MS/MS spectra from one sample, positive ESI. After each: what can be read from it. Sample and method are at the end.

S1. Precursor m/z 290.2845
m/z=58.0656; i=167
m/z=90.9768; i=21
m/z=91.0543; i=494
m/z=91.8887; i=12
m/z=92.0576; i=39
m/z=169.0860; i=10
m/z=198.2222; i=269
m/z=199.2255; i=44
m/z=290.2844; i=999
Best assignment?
Likely benzyl-dimethyl-undecylazanium, CCCCCCCCCCC[N+](C)(C)Cc1ccccc1 or a close isomer (C20H36N, [M]+). Likely class: Benzene and substituted derivatives. Observed at 4.7 min.
Annotated peaks: 58.0656 C3H8N+; 91.0543 C7H7+; 198.2222 C13H28N+ (loss of C7H8); 290.2844 C20H36N+ (precursor)
Chance of each structure for C20H36N [M]+: benzyl-dimethyl-undecylazanium, CCCCCCCCCCC[N+](C)(C)Cc1ccccc1: 0.73; other: 0.27

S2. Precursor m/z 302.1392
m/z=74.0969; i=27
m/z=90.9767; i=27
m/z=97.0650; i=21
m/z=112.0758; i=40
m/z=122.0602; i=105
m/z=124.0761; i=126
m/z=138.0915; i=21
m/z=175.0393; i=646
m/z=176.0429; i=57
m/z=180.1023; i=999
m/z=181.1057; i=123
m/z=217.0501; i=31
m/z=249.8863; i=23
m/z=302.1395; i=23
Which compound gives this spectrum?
Likely formula C17H19NO4 ([M+H]+, ion C17H20NO4+). Observed at 4.2 min.
Annotated peaks: 112.0758 C6H10NO+; 122.0602 C7H8NO+; 124.0761 C7H10NO+; 175.0393 C10H7O3+; 180.1023 C10H14NO2+; 302.1395 C17H20NO4+ (precursor)
Chance of each structure for C17H19NO4 [M+H]+: CC(=O)C(=Cc1ccc2c(c1)OCO2)C(=O)N1CCCCC1 (in silico): 0.15; other: 0.85

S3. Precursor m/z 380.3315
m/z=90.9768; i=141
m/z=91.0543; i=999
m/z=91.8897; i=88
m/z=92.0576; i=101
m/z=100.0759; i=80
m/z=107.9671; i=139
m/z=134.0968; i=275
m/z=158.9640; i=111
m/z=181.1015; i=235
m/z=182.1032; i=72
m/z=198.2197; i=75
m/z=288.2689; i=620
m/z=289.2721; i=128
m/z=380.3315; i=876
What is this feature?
By mass alone: 134.0968 C9H12N+, 100.0759 C5H10NO+, 91.0543 C7H7+. Commonly read as 91.0543 (benzyl or tropylium), though other structures fit. Formula candidates: C27H42N+ (37% of fragment height). Observed at 5.4 min.

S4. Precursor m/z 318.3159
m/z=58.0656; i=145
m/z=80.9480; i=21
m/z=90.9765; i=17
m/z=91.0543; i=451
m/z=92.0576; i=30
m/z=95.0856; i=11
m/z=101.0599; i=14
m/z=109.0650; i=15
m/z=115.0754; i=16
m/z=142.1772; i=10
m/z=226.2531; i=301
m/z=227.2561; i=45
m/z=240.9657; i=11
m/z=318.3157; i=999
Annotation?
Ion formula probably C22H40N+. This spectrum alone may not be enough to confirm it. Observed at 5.2 min.
Annotated peaks: 58.0656 C3H8N+; 91.0543 C7H7+; 226.2531 C15H32N+ (loss of C7H8); 318.3157 C22H40N+ (precursor)
Chance of each structure for C22H40N [M]+: Benzalkonium, CCCCCCCCCCCCC[N+](C)(C)Cc1ccccc1: 0.49; other: 0.51

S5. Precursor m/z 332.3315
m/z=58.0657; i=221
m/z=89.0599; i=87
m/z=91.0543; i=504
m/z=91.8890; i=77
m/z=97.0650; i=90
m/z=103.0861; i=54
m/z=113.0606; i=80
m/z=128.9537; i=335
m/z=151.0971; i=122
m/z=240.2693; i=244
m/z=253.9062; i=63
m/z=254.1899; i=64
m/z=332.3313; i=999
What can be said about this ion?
By mass alone: 97.0650 C6H9O+, 91.0543 C7H7+, 89.0599 C4H9O2+, 58.0657 C3H8N+. Commonly read as 91.0543 (benzyl or tropylium), 89.0599 (polyethylene glycol unit), though other structures fit. Observed at 6.3 min.

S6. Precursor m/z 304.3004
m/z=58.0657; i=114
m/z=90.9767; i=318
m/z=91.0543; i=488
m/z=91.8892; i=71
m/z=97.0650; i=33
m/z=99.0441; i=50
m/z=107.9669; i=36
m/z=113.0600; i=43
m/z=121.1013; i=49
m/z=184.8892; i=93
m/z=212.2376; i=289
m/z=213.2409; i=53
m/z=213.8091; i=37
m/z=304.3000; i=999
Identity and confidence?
[M]+ of C21H38N; a weak lead is Benzododecinium, CCCCCCCCCCCC[N+](C)(C)Cc1ccccc1 or something close to it. This spectrum alone may not be enough to confirm it. Observed at 7.0 min.
Annotated peaks: 58.0657 C3H8N+; 91.0543 C7H7+; 121.1013 C9H13+; 212.2376 C14H30N+ (loss of C7H8); 304.3000 C21H38N+ (precursor)
Chance of each structure for C21H38N [M]+: Benzododecinium, CCCCCCCCCCCC[N+](C)(C)Cc1ccccc1: 0.59; other: 0.41

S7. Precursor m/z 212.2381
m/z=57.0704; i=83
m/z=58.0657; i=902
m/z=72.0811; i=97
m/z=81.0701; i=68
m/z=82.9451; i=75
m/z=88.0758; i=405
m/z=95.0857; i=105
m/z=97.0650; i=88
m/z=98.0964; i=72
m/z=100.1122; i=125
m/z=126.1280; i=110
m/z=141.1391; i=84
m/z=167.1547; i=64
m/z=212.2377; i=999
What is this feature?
Ion formula probably C14H30N+. May be an in-source fragment. Observed at 5.0 min.
Annotated peaks: 57.0704 C4H9+; 58.0657 C3H8N+; 72.0811 C4H10N+; 81.0701 C6H9+; 95.0857 C7H11+; 98.0964 C6H12N+; 100.1122 C6H14N+; 126.1280 C8H16N+ (loss of C6H14); 212.2377 C14H30N+ (precursor)

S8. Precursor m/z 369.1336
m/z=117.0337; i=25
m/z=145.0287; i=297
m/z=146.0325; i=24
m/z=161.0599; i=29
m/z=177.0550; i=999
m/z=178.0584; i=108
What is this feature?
[M+H]+ of C21H20O6, probably curcumin, COc1cc(C=CC(=O)CC(=O)C=Cc2ccc(O)c(OC)c2)ccc1O. Likely class: Diarylheptanoids. Observed at 3.9 min.
Annotated peaks: 145.0287 C9H5O2+; 177.0550 C10H9O3+ feruloyl acylium
Chance of each structure for C21H20O6 [M+H]+: curcumin, COc1cc(C=CC(=O)CC(=O)C=Cc2ccc(O)c(OC)c2)ccc1O: 0.86; COc1ccc(C=CC(=O)CC(=O)C=Cc2cccc(O)c2OC)cc1O: 0.03; other: 0.11

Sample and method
Organism or sample type: Homo sapiens
MS platform: Q Exactive
Preparation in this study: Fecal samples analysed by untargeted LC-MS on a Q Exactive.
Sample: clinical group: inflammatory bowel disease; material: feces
Project: IBD Stool Samples Metabolomics
Accession: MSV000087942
